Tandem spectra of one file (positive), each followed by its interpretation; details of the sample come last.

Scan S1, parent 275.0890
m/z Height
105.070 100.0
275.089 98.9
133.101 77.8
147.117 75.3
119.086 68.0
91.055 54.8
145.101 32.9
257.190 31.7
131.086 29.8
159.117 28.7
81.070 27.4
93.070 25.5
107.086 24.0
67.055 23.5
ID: Ion C13H16NaO5+, likely [M+Na]+ of C13H16O5; structure open. The spectrum may be mixed. Eluted at 6.4 min. Energy setting: 40.
Peak formulas, by exact mass: 275.089: C13H16NaO5+ (precursor); 147.117: C11H15+ (loss of C2HNaO5); 145.101: C11H13+ (loss of C2H3NaO5); 133.101: C10H13+ (loss of C3H3NaO5); 131.086: C10H11+ (loss of C3H5NaO5); 119.086: C9H11+ (loss of C4H5NaO5); 107.086: C8H11+ (loss of C5H5NaO5); 105.070: C8H9+ (loss of C5H7NaO5); 93.070: C7H9+ (loss of C6H7NaO5); 91.055: C7H7+ (loss of C6H9NaO5); 81.070: C6H9+ (loss of C7H7NaO5); 67.055: C5H7+

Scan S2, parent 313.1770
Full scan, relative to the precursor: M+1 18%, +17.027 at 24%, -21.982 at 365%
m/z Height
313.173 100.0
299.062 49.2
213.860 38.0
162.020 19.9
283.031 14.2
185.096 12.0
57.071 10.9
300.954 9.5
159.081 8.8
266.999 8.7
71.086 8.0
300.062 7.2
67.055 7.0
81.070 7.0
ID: By mass alone: 81.070 C6H9+, 71.086 C5H11+, 67.055 C5H7+, 57.071 C4H9+. Eluted at 6.4 min. Energy setting: 40.

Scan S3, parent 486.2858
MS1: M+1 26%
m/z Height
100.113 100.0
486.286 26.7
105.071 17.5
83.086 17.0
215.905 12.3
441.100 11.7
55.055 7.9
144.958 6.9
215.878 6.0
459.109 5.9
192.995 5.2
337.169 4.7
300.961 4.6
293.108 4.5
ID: By mass alone: 105.071 C8H9+, 100.113 C6H14N+, 83.086 C6H11+. Tentative formulas, best first: C28H40NO6+ 0.40. Eluted at 6.4 min. Energy setting: 40.

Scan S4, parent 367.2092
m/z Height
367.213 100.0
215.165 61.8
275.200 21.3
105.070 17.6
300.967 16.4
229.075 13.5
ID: Tentative composition C18H32NaO6+. Another ion of the same compound would help confirm this. The spectrum may be mixed. Eluted at 6.4 min. Energy setting: 40.
Peak formulas, by exact mass: 367.213: C18H32NaO6+ (precursor); 215.165: C12H23O3+ (loss of C6H9NaO3); 105.070: C8H9+

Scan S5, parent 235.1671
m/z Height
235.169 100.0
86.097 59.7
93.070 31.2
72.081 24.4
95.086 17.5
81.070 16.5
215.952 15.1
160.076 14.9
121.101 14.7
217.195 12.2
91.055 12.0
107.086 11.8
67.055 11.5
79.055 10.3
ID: By mass alone: 95.086 C7H11+, 86.097 C5H12N+, 81.070 C6H9+, 72.081 C4H10N+, 67.055 C5H7+. Commonly read as 86.097 (leucine or isoleucine immonium), though other structures fit. The spectrum may be mixed. Eluted at 6.4 min. Energy setting: 40.

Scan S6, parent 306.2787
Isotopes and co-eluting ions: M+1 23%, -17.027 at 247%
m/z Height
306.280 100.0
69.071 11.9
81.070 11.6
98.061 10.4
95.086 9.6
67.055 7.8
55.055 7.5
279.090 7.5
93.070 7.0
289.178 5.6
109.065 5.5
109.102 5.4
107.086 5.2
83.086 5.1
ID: Tentative composition C20H36NO+. Eluted at 6.4 min. Energy setting: 40.
Peak formulas, by exact mass: 306.280: C20H36NO+ (precursor); 109.102: C8H13+ (loss of C12H23NO); 109.065: C7H9O+ (loss of C13H27N); 107.086: C8H11+ (loss of C12H25NO); 98.061: C5H8NO+; 95.086: C7H11+; 93.070: C7H9+; 83.086: C6H11+; 81.070: C6H9+; 69.071: C5H9+; 67.055: C5H7+; 55.055: C4H7+

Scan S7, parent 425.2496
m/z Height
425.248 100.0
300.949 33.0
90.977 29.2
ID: Tentative composition C21H38NaO7+. This scan alone may not settle the call. The spectrum may be mixed. Eluted at 6.5 min. Energy setting: 40.

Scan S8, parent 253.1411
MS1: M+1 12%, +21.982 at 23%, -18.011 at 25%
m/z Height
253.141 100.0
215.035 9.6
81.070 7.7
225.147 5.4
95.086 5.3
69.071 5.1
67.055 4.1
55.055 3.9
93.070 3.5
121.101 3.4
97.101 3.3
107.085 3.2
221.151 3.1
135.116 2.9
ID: Ion C12H22NaO4+, likely [M+Na]+ of C12H22O4; structure open. Eluted at 6.5 min. Energy setting: 40.
Peak formulas, by exact mass: 253.141: C12H22NaO4+ (precursor); 225.147: C11H22NaO3+ (loss of CO); 135.116: C10H15+ (loss of C2H7NaO4); 121.101: C9H13+ (loss of C3H9NaO4); 107.085: C8H11+ (loss of C4H11NaO4); 97.101: C7H13+ (loss of C5H9NaO4); 95.086: C7H11+ (loss of C5H11NaO4); 93.070: C7H9+ (loss of C5H13NaO4); 81.070: C6H9+ (loss of C6H13NaO4); 69.071: C5H9+ (loss of C7H13NaO4); 67.055: C5H7+ (loss of C7H15NaO4); 55.055: C4H7+ (loss of C8H15NaO4)
Ranked candidates for C12H22O4 [M+Na]+: 15% Dodecanedioic acid, O=C(O)CCCCCCCCCCC(=O)O; 5% 11-methoxy-11-oxoundecanoic acid, COC(=O)CCCCCCCCCC(=O)O; 80% something else

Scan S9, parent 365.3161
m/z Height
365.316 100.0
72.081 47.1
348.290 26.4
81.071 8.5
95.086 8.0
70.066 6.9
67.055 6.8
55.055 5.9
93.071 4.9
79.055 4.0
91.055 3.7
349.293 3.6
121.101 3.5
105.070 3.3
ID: Tentatively the lipid FA 18:3;O amide of putrescine (C22H40N2O2, [M+H]+). The spectrum may be mixed. Eluted at 6.5 min. Energy setting: 40.
Peak formulas, by exact mass: 365.316: C22H41N2O2+ (precursor); 348.290: C22H38NO2+ (loss of NH3); 121.101: C9H13+; 105.070: C8H9+; 95.086: C7H11+; 93.071: C7H9+; 91.055: C7H7+; 81.071: C6H9+; 79.055: C6H7+; 72.081: C4H10N+; 70.066: C4H8N+; 67.055: C5H7+; 55.055: C4H7+

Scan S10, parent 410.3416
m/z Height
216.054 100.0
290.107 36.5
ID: Composition C28H44NO+; not identified further. This scan alone may not settle the call. The spectrum may be mixed. Eluted at 6.5 min. Energy setting: 40.

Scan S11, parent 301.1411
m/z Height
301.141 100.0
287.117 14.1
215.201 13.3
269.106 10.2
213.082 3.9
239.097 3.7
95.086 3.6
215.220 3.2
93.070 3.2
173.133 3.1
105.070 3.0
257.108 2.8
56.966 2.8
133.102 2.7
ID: Tentative composition C16H22NaO4+. The spectrum may be mixed. Eluted at 6.5 min. Energy setting: 40.

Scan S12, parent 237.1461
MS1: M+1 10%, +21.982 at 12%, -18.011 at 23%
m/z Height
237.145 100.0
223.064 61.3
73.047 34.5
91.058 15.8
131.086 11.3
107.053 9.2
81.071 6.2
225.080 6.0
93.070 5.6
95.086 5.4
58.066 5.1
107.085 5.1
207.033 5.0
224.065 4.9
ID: By mass alone: 95.086 C7H11+, 81.071 C6H9+, 58.066 C3H8N+. Eluted at 6.5 min. Energy setting: 40.

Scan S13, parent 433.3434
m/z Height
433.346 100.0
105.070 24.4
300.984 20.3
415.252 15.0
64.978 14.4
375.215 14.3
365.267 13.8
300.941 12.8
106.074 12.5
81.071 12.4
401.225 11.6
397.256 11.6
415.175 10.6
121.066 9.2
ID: Tentative composition C29H46NaO+. Another ion of the same compound would help confirm this. The spectrum may be mixed. Eluted at 6.5 min. Energy setting: 40.

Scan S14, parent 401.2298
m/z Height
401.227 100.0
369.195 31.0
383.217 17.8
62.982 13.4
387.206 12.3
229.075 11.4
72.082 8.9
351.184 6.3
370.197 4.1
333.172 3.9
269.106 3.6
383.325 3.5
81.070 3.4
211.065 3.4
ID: Tentative composition C22H34NaO5+. The call may need more than this one scan. The spectrum may be mixed. Eluted at 6.5 min. Energy setting: 40.

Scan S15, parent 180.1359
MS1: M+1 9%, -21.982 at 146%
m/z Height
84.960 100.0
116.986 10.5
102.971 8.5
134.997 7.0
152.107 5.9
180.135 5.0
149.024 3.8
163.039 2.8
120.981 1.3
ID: Composition C9H19NNaO+; not identified further. Another ion of the same compound would help confirm this. Some main peaks are unassigned, so the spectrum may be mixed. Eluted at 6.5 min. Energy setting: 40.

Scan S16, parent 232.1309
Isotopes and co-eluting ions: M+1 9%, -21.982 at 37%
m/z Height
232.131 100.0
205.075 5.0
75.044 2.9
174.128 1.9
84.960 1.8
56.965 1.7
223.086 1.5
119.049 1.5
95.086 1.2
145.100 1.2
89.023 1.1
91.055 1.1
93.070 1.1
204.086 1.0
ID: By mass alone: 95.086 C7H11+, 93.070 C7H9+, 91.055 C7H7+, 89.023 C3H5O3+, 75.044 C3H7O2+. Commonly read as 91.055 (benzyl or tropylium), though other structures fit. Eluted at 6.5 min. Energy setting: 40.

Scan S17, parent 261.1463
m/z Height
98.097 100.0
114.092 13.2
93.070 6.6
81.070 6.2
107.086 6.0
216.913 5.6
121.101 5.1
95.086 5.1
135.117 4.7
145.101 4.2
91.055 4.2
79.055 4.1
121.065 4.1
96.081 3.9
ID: By mass alone: 121.101 C9H13+, 114.092 C6H12NO+, 107.086 C8H11+, 98.097 C6H12N+, 95.086 C7H11+, 93.070 C7H9+, 81.070 C6H9+. The spectrum may be mixed. Eluted at 6.5 min. Energy setting: 40.

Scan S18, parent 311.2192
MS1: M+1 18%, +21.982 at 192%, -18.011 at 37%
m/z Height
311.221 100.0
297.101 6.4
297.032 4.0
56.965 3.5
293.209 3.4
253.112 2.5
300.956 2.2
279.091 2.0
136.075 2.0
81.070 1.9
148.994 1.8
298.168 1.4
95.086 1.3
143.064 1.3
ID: Precursor loses H2O to 293.209. By mass alone: 95.086 C7H11+, 81.070 C6H9+. Eluted at 6.5 min. Energy setting: 40.

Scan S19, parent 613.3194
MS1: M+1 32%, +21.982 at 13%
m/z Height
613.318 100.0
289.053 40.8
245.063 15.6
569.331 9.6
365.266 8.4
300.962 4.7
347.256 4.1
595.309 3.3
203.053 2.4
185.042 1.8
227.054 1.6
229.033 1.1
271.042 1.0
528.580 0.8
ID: Tentative composition C29H50NaO12+. Eluted at 6.5 min. Energy setting: 40.
Peak formulas, by exact mass: 613.318: C29H50NaO12+ (precursor); 595.309: C29H48NaO11+ (loss of H2O); 569.331: C28H50NaO10+ (loss of CO2); 365.266: C20H38NaO4+; 347.256: C20H36NaO3+; 289.053: C9H14NaO9+; 245.063: C8H14NaO7+; 227.054: C8H12NaO6+; 203.053: C6H12NaO6+; 185.042: C6H10NaO5+

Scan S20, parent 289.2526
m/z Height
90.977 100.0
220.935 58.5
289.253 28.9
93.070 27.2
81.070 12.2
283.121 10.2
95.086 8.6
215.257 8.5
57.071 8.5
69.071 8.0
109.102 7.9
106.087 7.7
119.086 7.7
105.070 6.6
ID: Composition C20H33O+; not identified further. The spectrum may be mixed. Eluted at 6.5 min. Energy setting: 40.

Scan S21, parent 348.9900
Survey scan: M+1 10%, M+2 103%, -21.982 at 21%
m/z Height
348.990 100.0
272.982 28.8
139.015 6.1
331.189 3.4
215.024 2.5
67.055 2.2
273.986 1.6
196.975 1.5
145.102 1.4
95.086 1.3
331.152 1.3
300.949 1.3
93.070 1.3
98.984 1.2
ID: Likely Tris(1-chloro-2-propyl)phosphate, CC(CCl)OP(=O)(OC(C)CCl)OC(C)CCl or a close isomer (C9H18Cl3O4P, [M+Na]+). Eluted at 6.5 min. Energy setting: 40.
Peak formulas, by exact mass: 348.990: C9H18Cl3NaO4P+ (precursor); 272.982: C6H13Cl2NaO4P+ (loss of C3H5Cl); 95.086: C7H11+; 93.070: C7H9+; 67.055: C5H7+
Ranked candidates for C9H18Cl3O4P [M+Na]+: 45% Tris(1-chloro-2-propyl)phosphate, CC(CCl)OP(=O)(OC(C)CCl)OC(C)CCl; 7% Tris(3-chloropropyl) phosphate, O=P(OCCCCl)(OCCCCl)OCCCCl; 6% bis(1-chloropropan-2-yl) 2-chloropropyl phosphate, CC(Cl)COP(=O)(OC(C)CCl)OC(C)CCl; 6% Tris(2-chloropropyl) phosphate, CC(Cl)COP(=O)(OCC(C)Cl)OCC(C)Cl; 36% something else

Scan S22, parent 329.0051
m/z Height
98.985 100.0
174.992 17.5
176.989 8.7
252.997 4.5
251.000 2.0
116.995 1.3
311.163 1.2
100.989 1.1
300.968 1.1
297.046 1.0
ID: Tentative composition C9H19Cl3O4P+. The selected precursor is its M+2 isotope peak. The spectrum may be mixed. Eluted at 6.5 min. Energy setting: 40.

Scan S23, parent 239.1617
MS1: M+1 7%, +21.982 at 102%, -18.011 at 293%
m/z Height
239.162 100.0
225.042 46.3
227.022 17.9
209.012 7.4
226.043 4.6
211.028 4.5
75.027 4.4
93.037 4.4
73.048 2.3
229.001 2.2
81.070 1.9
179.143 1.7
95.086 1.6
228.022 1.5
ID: Likely siloxane background ion. Eluted at 6.5 min. Energy setting: 40.

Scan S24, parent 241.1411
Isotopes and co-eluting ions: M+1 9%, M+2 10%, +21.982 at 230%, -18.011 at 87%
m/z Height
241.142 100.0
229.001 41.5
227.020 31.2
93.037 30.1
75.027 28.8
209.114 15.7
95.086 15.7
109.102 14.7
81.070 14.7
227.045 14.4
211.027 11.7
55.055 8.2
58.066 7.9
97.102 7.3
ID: Ion C11H22NaO4+, likely [M+Na]+ of C11H22O4; structure open. Eluted at 6.5 min. Energy setting: 40.

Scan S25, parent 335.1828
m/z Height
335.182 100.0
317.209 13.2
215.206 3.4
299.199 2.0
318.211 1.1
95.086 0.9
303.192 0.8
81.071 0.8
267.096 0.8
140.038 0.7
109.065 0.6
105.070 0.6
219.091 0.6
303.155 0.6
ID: By mass alone: 95.086 C7H11+, 81.071 C6H9+. The spectrum may be mixed. Eluted at 6.5 min. Energy setting: 40.

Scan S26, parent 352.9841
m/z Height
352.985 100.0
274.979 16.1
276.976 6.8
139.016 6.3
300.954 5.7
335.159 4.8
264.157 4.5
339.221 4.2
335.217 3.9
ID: Likely inorganic or metal-containing ion. The spectrum may be mixed. Eluted at 6.5 min. Energy setting: 40.

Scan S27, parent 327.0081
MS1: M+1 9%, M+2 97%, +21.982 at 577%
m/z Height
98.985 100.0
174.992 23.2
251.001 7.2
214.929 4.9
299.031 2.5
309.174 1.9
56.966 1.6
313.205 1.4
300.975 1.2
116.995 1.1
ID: Tentative composition C9H19Cl3O4P+. Eluted at 6.5 min. Energy setting: 40.

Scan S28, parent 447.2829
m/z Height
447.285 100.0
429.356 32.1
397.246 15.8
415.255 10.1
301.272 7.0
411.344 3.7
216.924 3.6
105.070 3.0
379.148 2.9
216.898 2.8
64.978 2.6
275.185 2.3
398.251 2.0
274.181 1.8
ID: Tentative composition C23H40N2NaO5+. Another ion of the same compound would help confirm this. Eluted at 6.5 min. Energy setting: 40.

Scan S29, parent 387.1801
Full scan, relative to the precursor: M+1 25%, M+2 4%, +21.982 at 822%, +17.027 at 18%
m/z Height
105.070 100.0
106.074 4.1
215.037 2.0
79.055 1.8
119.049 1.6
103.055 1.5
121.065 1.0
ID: Tentative composition C22H27O6+. Eluted at 6.5 min. Energy setting: 40.
Peak formulas, by exact mass: 105.070: C8H9+

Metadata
Species: Triticum aestivum
MS platform: Thermo Q Exactive HF-X Orbitrap
Extract: 80% methanol
Material: grain
Strain: Zhoumai 22
Method: positive polarity, C18
Run details: chromatography: Reversed phase; Thermo Hypersil GOLD C18 (100 x 2.1mm, 1.9um); cultivar: ZM22
Project: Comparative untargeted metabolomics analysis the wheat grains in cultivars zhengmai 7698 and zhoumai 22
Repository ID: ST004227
